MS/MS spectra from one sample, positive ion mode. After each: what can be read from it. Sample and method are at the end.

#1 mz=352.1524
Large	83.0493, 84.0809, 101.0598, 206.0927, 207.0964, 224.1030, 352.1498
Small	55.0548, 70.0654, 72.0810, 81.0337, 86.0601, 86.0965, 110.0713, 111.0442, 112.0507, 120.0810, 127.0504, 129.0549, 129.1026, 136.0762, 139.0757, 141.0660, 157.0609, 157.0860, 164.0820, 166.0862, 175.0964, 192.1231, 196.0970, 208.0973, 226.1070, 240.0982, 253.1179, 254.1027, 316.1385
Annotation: By mass alone: 157.0860 C8H13O3+, 157.0609 C6H9N2O3+, 141.0660 C6H9N2O2+, 139.0757 C8H11O2+, 136.0762 C8H10NO+, 129.1026 C6H13N2O+, 129.0549 C6H9O3+, 127.0504 C5H7N2O2+, 120.0810 C8H10N+, 112.0507 C4H6N3O+, 111.0442 C6H7O2+, 101.0598 C5H9O2+, 86.0965 C5H12N+, 84.0809 C5H10N+, 83.0493 C5H7O+, 81.0337 C5H5O+, 55.0548 C4H7+. No confident formula. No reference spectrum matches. RT 0.5 min.

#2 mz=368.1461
Large	70.0654 [C4H8N+], 84.0809 [C5H10N+], 101.0597 [C5H9O2+], 116.0707 [C5H10NO2+], 120.0810 [C8H10N+], 127.0505 [C5H7N2O2+], 136.0761 [C8H10NO+], 145.0763 [C9H9N2+], 153.0659 [C7H9N2O2+], 163.0866 [C9H11N2O+], 165.0659 [C8H9N2O2+], 166.0865 [C9H12NO2+], 172.0970 [C8H14NO3+ (C8H8N2O4 lost)], 173.0123, 191.0817 [C10H11N2O2+ (C6H11NO5 lost)], 198.1129 [C10H16NO3+ (C6H6N2O4 lost)], 209.0924 [C10H13N2O3+ (C6H9NO4 lost)], 238.0822 [C10H12N3O4+ (C6H10O3 lost)], 242.1024 [C11H16NO5+ (C5H6N2O2 lost)], 252.9786, 256.0927 [C10H14N3O5+ (C6H8O2 lost)], 306.1452 [C15H20N3O4+ (CH2O3 lost)], 322.1407 [C15H20N3O5+ (CH2O2 lost)], 324.1556 [C15H22N3O5+ (CO2 lost)], 325.1583, 368.1451 [C16H22N3O7+ (precursor)]
Small	81.0336 [C5H5O+], 81.0449 [C4H5N2+], 110.0714 [C5H8N3+], 119.0606 [C7H7N2+], 120.0446 [C7H6NO+], 130.0866 [C6H12NO2+], 154.0864 [C8H12NO2+], 180.1020 [C10H14NO2+ (C6H8N2O5 lost)], 199.1163, 224.0781
Annotation: Ion C16H22N3O7+, likely [M+H]+ of C16H21N3O7; structure open. Estimated probability 0.73. RT 0.5 min.

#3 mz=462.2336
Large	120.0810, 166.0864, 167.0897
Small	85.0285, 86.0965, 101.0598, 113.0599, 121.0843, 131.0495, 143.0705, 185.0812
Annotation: By mass alone: 120.0810 C8H10N+. Commonly read as 120.0810 (phenylalanine immonium), though other structures fit. Candidate ion formulas, none certain: C21H36NO10+ (87% of fragment height). If right, neutral C21H32O10, [M+NH4]+. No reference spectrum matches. RT 0.5 min.

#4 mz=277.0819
Large	116.0708, 156.1020, 231.0765 [C12H11N2O3+ (CH2O2 lost)], 232.0801, 277.0819 [C13H13N2O5+ (precursor)]
Small	70.0655 [C4H8N+], 74.0967, 81.0337, 95.0492, 97.0650, 99.0441, 100.0757, 101.0598 [C5H9O2+ (C8H4N2O3 lost)], 114.0552, 123.0443, 136.0761 [C8H10NO+ (C5H3NO4 lost)], 157.0605, 186.1131, 202.1078, 207.1018, 214.1078, 214.1440, 225.1120, 232.1181, 243.1225, 261.1233
Annotation: Tentative composition C13H13N2O5+. A better scan would help confirm this. Estimated probability 0.78. RT 0.7 min.

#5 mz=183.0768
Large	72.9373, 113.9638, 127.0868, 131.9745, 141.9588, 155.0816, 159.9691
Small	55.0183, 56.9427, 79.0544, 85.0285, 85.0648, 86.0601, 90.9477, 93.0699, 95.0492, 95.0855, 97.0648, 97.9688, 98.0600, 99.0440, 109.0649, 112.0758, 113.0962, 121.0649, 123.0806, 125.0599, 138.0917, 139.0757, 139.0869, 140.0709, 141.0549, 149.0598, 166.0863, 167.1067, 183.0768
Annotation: Tentative composition C8H11N2O3+. This ion alone may not settle the call. Some main peaks are unassigned, so the spectrum may be mixed. RT 0.8 min.

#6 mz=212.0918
Large	87.0441 [C4H7O2+ (C6H7NO2 lost)], 89.0598 [C4H9O2+ (C6H5NO2 lost)], 93.0700 [C7H9+ (C3H5NO4 lost)], 95.0491 [C6H7O+ (C4H7NO3 lost)], 99.0441 [C5H7O2+ (C5H7NO2 lost)], 100.0756 [C5H10NO+ (C5H4O3 lost)], 105.0336 [C7H5O+ (C3H9NO3 lost)], 106.0368, 109.0651 [C7H9O+ (C3H5NO3 lost)], 113.9640, 126.0552 [C6H8NO2+ (C4H6O2 lost)], 138.0917 [C8H12NO+ (C2H2O3 lost)], 140.0708 [C7H10NO2+ (C3H4O2 lost)], 149.0599 [C9H9O2+ (CH5NO2 lost)], 150.0633, 152.0708 [C8H10NO2+ (C2H4O2 lost)], 154.9417, 166.0865 [C9H12NO2+ (CH2O2 lost)], 166.0976, 167.0705 [C9H11O3+ (CH3NO lost)], 168.0657 [C8H10NO3+ (C2H4O lost)], 168.0739, 168.1022 [C9H14NO2+ (CO2 lost)], 170.0805 [C8H12NO3+ (C2H2O lost)], 170.9142, 172.9527, 184.0973 [C9H14NO3+ (CO lost)], 185.1038, 188.9250, 189.0439, 193.9305, 194.0818 [C10H12NO3+ (H2O lost)], 195.0659 [C10H11O4+ (NH3 lost)], 195.1231, 196.0974, 212.0919 [C10H14NO4+ (precursor)]
Annotation: The ion is C10H14NO4+. Estimated probability 1.00. RT 0.8 min.

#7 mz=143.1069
Large	55.0547 [C4H7+ (C4H8O2 lost)], 57.0703 [C4H9+ (C4H6O2 lost)], 71.0494 [C4H7O+ (C4H8O lost)], 73.0650 [C4H9O+ (C4H6O lost)], 83.0493 [C5H7O+ (C3H8O lost)], 83.0856 [C6H11+ (C2H4O2 lost)], 84.9598, 85.0649 [C5H9O+ (C3H6O lost)], 97.0648 [C6H9O+ (C2H6O lost)], 97.1012 [C7H13+ (CH2O2 lost)], 99.0441 [C5H7O2+ (C3H8 lost)], 107.0856 [C8H11+ (2 H2O lost)], 125.0963 [C8H13O+ (H2O lost)], 143.1069 [C8H15O2+ (precursor)]
Small	55.0183, 59.0496, 67.0546 [C5H7+ (C3H8O2 lost)], 69.0338 [C4H5O+ (C4H10O lost)], 69.0702 [C5H9+ (C3H6O2 lost)], 72.0528, 79.0181, 79.0544 [C6H7+ (C2H8O2 lost)], 81.0700 [C6H9+ (C2H6O2 lost)], 85.0285, 86.0682, 98.0601, 98.0682, 100.1121, 102.9703, 108.0889, 111.0442, 114.1153, 120.0238, 125.0600, 126.0996, 127.0392
Annotation: Ion C8H15O2+, likely [M+H]+ of C8H14O2; structure open. Estimated probability 0.88. RT 0.9 min.

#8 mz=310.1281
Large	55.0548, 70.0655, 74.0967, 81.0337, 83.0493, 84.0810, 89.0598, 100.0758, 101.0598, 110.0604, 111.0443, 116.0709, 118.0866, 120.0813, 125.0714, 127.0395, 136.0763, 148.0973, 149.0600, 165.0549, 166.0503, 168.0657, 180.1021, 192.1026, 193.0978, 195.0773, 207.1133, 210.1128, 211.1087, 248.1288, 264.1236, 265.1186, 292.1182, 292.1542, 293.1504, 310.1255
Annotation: Losses from the precursor: H2O to 292.1182, CH2O2 to 264.1236. Candidate ion formulas, none certain: C15H20NO6+ (62% of fragment height). If right, neutral C15H19NO6, [M+H]+. If C15H20NO6+: fragment formulas: 292.1182 C15H18NO5+, 264.1236 C14H18NO4+, 248.1288 C14H18NO3+, 210.1128 C11H16NO3+, 192.1026 C11H14NO2+, 180.1021 C10H14NO2+, 168.0657 C8H10NO3+, 166.0503 C8H8NO3+, 165.0549 C9H9O3+, 149.0600 C9H9O2+, 148.0973 C6H14NO3+, 136.0763 C8H10NO+, 127.0395 C6H7O3+, 120.0813 C8H10N+, 118.0866 C5H12NO2+, 116.0709 C5H10NO2+, 111.0443 C6H7O2+, 110.0604 C6H8NO+, 101.0598 C5H9O2+, 100.0758 C5H10NO+, 89.0598 C4H9O2+, 84.0810 C5H10N+, 83.0493 C5H7O+, 81.0337 C5H5O+, 74.0967 C4H12N+, 70.0655 C4H8N+, 55.0548 C4H7+. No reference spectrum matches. RT 0.9 min.

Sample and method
Source: Homo sapiens
Acquired on: Q Exactive
Study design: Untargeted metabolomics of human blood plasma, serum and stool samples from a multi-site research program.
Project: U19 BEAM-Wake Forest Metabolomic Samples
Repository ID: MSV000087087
